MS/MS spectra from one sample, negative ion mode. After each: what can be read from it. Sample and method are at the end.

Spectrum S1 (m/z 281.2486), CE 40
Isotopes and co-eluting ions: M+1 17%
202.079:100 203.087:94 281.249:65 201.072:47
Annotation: The ion is C18H33O2-. Much of the strong signal is not assigned to this ion. Retention 7.2 min.

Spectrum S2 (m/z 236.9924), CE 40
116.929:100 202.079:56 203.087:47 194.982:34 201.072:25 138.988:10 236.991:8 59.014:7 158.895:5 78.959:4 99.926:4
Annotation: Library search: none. No formula scored well. Precursor loses C2H2O to 194.982. Fragments with one fitting formula: 59.014 C2H3O2-. The spectrum may be mixed. Retention 7.2 min.

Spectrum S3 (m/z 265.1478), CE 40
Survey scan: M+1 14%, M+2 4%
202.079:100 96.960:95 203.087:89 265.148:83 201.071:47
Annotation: The ion is C12H25O4S-. Much of the strong signal is not assigned to this ion. Retention 7.2 min.

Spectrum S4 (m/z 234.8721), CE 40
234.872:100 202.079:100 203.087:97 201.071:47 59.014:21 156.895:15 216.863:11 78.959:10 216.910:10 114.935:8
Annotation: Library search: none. No formula scored well. Precursor loses H2O to 216.863. Retention 7.2 min.

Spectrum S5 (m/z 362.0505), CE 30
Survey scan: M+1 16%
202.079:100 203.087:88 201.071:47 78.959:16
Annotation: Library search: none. Ranked ion formulas (unconfirmed): C17H11ClF2N3O2-, score 0.78. The first would be C17H12ClF2N3O2 as [M-H]-. Retention 7.2 min.

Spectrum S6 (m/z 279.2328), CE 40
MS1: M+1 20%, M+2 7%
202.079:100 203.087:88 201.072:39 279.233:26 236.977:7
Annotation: Tentative composition C18H31O2-. Much of the strong signal is not assigned to this ion. Retention 7.2 min.

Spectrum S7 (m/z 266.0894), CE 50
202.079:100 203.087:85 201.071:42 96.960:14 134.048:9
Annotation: Tentative composition C10H12N5O4-. Much of the strong signal is not assigned to this ion. Retention 7.2 min.

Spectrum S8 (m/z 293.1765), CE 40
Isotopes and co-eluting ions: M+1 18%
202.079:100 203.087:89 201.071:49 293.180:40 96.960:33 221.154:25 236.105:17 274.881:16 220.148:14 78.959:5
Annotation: Tentative composition C17H25O4-. Much of the strong signal is not assigned to this ion. Retention 7.2 min.

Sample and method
Mass spectrometer: Thermo Orbitrap Exploris 120
Run type: pooled QC
This injection: material: Colon; chromatography: HILIC; Premier ZHILIC column (2.1 × 100 mm, 1.7 μm)
Study: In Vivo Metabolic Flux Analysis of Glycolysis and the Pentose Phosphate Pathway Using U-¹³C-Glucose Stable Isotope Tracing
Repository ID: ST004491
